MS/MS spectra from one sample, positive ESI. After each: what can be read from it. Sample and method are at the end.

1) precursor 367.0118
252.027; 114 "C12H12O2S2+•" | 287.037; 153 "C15H11O4S+ loss of CH4S2" | 293.029; 202 "C14H13O3S2+ loss of C2H2OS" | 304.993; 88 "C14H9O4S2+ loss of C2H6S" | 307.010; 82 | 319.009; 687 "C15H11O4S2+ loss of CH4S" | 320.014; 203 | 339.017; 323 "C15H15O3S3+ loss of CO" | 351.988; 120 "C15H12O4S3+•" | 367.012; 1000 "precursor"
Annotation: Ion formula probably C16H15O4S3+. (p = 0.54). Observed at 9.8 min.

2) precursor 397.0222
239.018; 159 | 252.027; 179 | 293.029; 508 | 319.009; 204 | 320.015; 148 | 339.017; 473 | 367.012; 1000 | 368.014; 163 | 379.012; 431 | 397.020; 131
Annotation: Likely metal adduct ion. (p = 0.79). Observed at 9.8 min.

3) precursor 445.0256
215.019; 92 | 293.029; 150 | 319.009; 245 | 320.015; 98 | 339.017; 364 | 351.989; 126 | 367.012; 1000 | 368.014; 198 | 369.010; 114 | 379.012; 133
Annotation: Formula candidates: C18H13N4O6S2+, score 0.08. Observed at 9.8 min.

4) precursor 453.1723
72.080; 20 | 89.107; 17 | 141.102; 26 | 195.062; 278 "C8H12NaO4+" | 196.066; 19 | 281.099; 381 | 282.104; 43 | 367.137; 98 | 368.139; 21 | 453.172; 1000 "precursor"
Annotation: [M+Na]+ of C20H30O10; best candidate, uncertain: CC1CC(=O)OC(C)CC(=O)OC(C)CC(=O)OC(C)CC(=O)OC(C)CC(=O)O1. (p = 0.51). Observed at 9.9 min.
Ranked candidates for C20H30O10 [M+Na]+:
  CC1CC(=O)OC(C)CC(=O)OC(C)CC(=O)OC(C)CC(=O)OC(C)CC(=O)O1 51%
  CCC1OC(=O)C(CC)OC(=O)C(CC)OC(=O)C(CC)OC(=O)C(CC)OC1=O 4%
  other 45%

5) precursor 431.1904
69.033; 531 "C4H5O+" | 87.043; 97 "C4H7O2+" | 133.064; 31 | 155.070; 1000 "C8H11O3+" | 156.073; 71 | 173.080; 90 "C8H13O4+" | 241.107; 192 "C12H17O5+" | 259.117; 99 "C12H19O6+" | 327.144; 30 | 345.155; 53 "C16H25O8+ loss of C4H6O2"
Annotation: [M+H]+ of C20H30O10; best candidate, uncertain: CC1CC(=O)OC(C)CC(=O)OC(C)CC(=O)OC(C)CC(=O)OC(C)CC(=O)O1. Class: Carboxylic acids and derivatives. (p = 0.56). Observed at 9.9 min.
Ranked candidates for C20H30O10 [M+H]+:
  CC1CC(=O)OC(C)CC(=O)OC(C)CC(=O)OC(C)CC(=O)OC(C)CC(=O)O1 56%
  other 44%

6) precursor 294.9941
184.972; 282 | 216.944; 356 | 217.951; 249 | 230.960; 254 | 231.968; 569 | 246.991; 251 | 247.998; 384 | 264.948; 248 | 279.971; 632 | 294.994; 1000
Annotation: Likely inorganic or metal-containing ion. (p = 0.80). Observed at 9.9 min.

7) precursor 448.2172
69.033; 764 "C4H5O+" | 87.044; 125 "C4H7O2+" | 155.070; 1000 "C8H11O3+" | 173.081; 136 "C8H13O4+" | 241.107; 348 "C12H17O5+" | 259.117; 200 "C12H19O6+" | 345.154; 236 "C16H25O8+" | 369.010; 305 | 431.190; 406 "C20H31O10+ loss of NH3" | 448.217; 181 "precursor"
Annotation: [M+NH4]+ of C20H30O10; best candidate, uncertain: CC1CC(=O)OC(C)CC(=O)OC(C)CC(=O)OC(C)CC(=O)OC(C)CC(=O)O1. Class: Carboxylic acids and derivatives. (p = 0.61). Observed at 9.9 min.
Ranked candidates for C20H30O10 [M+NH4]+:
  CC1CC(=O)OC(C)CC(=O)OC(C)CC(=O)OC(C)CC(=O)OC(C)CC(=O)O1 61%
  other 39%

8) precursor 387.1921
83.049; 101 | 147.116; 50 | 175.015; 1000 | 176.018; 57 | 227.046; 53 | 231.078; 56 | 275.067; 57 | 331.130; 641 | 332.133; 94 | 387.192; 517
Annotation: Ion formula probably C21H27N2O5+. Observed at 10.0 min.

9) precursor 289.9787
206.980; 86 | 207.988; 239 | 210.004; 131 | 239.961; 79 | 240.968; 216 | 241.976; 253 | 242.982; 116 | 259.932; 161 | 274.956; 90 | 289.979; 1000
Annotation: Likely inorganic or metal-containing ion. (p = 0.80). Observed at 10.0 min.

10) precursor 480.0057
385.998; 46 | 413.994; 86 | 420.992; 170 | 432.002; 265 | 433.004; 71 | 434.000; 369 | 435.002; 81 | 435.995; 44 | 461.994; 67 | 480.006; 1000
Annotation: Likely metal adduct ion. (p = 0.61). Observed at 10.0 min.

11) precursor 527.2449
195.062; 199 "C8H12NaO4+" | 213.073; 243 "C8H14NaO5+" | 251.125; 127 | 299.110; 308 | 300.112; 48 | 337.162; 175 | 527.246; 1000 "precursor"
Annotation: C24H40NaO11+; most likely C24H40O11 as [M+Na]+. No structure assigned. (p = 0.81). Observed at 10.2 min.

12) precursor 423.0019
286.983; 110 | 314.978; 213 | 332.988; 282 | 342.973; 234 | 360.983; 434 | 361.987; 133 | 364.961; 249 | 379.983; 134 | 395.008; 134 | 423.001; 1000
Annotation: Neutral losses: CO to 395.008. Observed at 10.3 min.

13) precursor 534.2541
69.033; 768 "C4H5O+" | 155.070; 1000 "C8H11O3+" | 241.107; 361 "C12H17O5+" | 259.117; 191 "C12H19O6+" | 327.144; 147 "C16H23O7+" | 345.154; 170 "C16H25O8+" | 431.191; 116 "C20H31O10+" | 484.985; 238 | 517.227; 317 "C24H37O12+ loss of NH3" | 534.255; 290 "precursor"
Annotation: [M+NH4]+ of C24H36O12; best candidate, uncertain: CC1CC(=O)OC(C)CC(=O)OC(C)CC(=O)OC(C)CC(=O)OC(C)CC(=O)OC(C)CC(=O)O1. (p = 0.53). Observed at 10.4 min.
Ranked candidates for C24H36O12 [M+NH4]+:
  CC1CC(=O)OC(C)CC(=O)OC(C)CC(=O)OC(C)CC(=O)OC(C)CC(=O)OC(C)CC(=O)O1 53%
  other 47%

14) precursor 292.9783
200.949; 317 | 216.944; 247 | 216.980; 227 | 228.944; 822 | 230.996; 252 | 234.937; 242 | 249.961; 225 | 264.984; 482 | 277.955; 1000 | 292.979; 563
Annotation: Likely inorganic or metal-containing ion. (p = 0.80). Observed at 10.6 min.

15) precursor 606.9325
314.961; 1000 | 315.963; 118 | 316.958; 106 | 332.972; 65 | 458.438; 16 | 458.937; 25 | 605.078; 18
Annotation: Likely inorganic or metal-containing ion. (p = 0.80). Observed at 10.6 min.

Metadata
Source: Burkholderia cenocepacia
MS platform: impact II
Preparation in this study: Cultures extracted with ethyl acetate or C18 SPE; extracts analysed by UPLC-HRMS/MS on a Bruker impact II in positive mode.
Sample: method: positive mode, impact II; strain: J2315; extract: ethyl acetate; genotype: wild type; medium: M9 minimal medium
Dataset: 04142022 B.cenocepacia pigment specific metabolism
